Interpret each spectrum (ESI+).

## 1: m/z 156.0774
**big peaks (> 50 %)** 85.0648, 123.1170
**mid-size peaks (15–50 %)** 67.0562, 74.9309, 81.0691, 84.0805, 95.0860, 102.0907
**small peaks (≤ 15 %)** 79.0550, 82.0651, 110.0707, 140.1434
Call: Ion formula probably C6H10N3O2+. Retention time: 14 s.

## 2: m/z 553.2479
**big peaks (> 50 %)** 553.2464 [C24H41O14+ (precursor)]
**mid-size peaks (15–50 %)** 495.2414 [C22H39O12+ loss of C2H2O2]
**small peaks (≤ 15 %)** 437.2355 [C20H37O10+], 496.2393
Call: Ion formula probably C24H41O14+. This ion alone may not settle the call. Estimated probability 0.67. Retention time: 200 s.

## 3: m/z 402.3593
**big peaks (> 50 %)** 283.2643 [C18H35O2+]
**mid-size peaks (15–50 %)** 284.2660
**small peaks (≤ 15 %)** 145.0180, 400.2338, 402.3616 [C23H48NO4+ (precursor)]
Call: Ion formula probably C23H48NO4+. Estimated probability 0.59. Retention time: 414 s.

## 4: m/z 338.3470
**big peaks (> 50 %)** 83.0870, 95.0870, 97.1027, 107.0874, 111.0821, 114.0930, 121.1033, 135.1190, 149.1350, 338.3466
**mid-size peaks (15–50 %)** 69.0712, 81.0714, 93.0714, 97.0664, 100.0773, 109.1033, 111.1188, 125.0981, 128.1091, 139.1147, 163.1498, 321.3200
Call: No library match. No formula scored well. Precursor loses NH3 to 321.3200. Low-mass fragments fit 69.0712 C5H9+. Retention time: 546 s.

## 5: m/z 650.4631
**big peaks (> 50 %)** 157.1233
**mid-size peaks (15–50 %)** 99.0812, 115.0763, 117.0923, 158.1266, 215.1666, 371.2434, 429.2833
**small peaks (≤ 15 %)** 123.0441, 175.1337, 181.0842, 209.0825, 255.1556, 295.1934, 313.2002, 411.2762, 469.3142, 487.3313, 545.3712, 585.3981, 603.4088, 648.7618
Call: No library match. Ranked ion formulas (unconfirmed): C37H64NO8+ (84% of fragment height). Assuming C37H64NO8+: assigned ions: 469.3142 C26H45O7+, 429.2833 C23H41O7+, 411.2762 C23H39O6+, 371.2434 C20H35O6+, 313.2002 C17H29O5+, 209.0825 C11H13O4+, 175.1337 C9H19O3+, 157.1233 C9H17O2+, 117.0923 C6H13O2+, 115.0763 C6H11O2+, 99.0812 C6H11O+. Retention time: 558 s.

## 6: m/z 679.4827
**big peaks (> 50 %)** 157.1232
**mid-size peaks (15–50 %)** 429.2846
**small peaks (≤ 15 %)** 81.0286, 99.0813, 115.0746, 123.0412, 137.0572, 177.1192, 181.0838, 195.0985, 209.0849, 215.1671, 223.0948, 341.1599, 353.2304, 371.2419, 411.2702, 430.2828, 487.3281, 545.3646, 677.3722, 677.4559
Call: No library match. No formula scored well. Low-mass fragments fit 157.1232 C9H17O2+, 99.0813 C6H11O+. Retention time: 564 s.

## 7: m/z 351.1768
**big peaks (> 50 %)** 235.0926 [C11H16NaO4+], 293.1347 [C14H22NaO5+ loss of C3H6O]
**mid-size peaks (15–50 %)** 237.1075, 294.1366, 349.1887, 351.1739 [C17H28NaO6+ (precursor)]
**small peaks (≤ 15 %)** 123.0411, 177.0892 [C9H14NaO2+], 179.0685 [C8H12NaO3+], 181.0830 [C8H14NaO3+], 191.0651, 193.0840 [C9H14NaO3+], 219.0996 [C11H16NaO3+], 223.0936 [C10H16NaO4+], 233.1136 [C12H18NaO3+], 235.1276, 236.0967, 291.1138, 292.1514, 293.0950, 295.1095, 295.1490
Call: C17H28NaO6+; most likely C17H28O6 as [M+Na]+. No structure assigned. Estimated probability 0.82. Retention time: 581 s.

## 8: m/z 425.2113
**big peaks (> 50 %)** 237.1085 [C11H18NaO4+]
**mid-size peaks (15–50 %)** 123.0406, 151.0727 [C7H12NaO2+], 177.0863, 179.0668 [C8H12NaO3+], 181.0825 [C8H14NaO3+], 193.0813, 195.0973, 209.0772 [C9H14NaO4+], 251.1220, 295.1487, 423.2317, 425.2107 [C20H34NaO8+ (precursor)]
**small peaks (≤ 15 %)** 137.0540, 153.0515 [C6H10NaO3+], 165.0515 [C7H10NaO3+], 235.0875, 235.1318, 239.0895 [C10H16NaO5+], 293.1316, 307.1519, 365.1955
Call: C20H34NaO8+; most likely C20H34O8 as [M+Na]+. No structure assigned. Estimated probability 0.89. Retention time: 587 s.

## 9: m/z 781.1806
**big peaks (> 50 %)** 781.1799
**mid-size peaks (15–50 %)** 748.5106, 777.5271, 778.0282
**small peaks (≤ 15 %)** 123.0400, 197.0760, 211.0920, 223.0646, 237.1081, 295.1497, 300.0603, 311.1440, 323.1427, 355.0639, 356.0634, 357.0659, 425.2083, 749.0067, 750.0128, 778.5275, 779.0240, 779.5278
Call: Ion formula probably C32H38NaO21+. Retention time: 589 s.

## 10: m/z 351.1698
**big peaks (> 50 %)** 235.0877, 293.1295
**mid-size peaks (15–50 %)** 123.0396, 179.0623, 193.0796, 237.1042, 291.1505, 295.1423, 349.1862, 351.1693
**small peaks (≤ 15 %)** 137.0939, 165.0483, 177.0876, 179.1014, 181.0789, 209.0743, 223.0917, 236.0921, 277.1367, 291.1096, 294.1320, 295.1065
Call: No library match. Ranked ion formulas (unconfirmed): C13H27N4O5S+ (85% of fragment height). Precursor loses C2H4O2 to 291.1505. Retention time: 612 s.

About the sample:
Instrument: maXis
This injection: method: C18 UHPLC, Bruker maXis QTOF, positive mode; run type: blank
Project: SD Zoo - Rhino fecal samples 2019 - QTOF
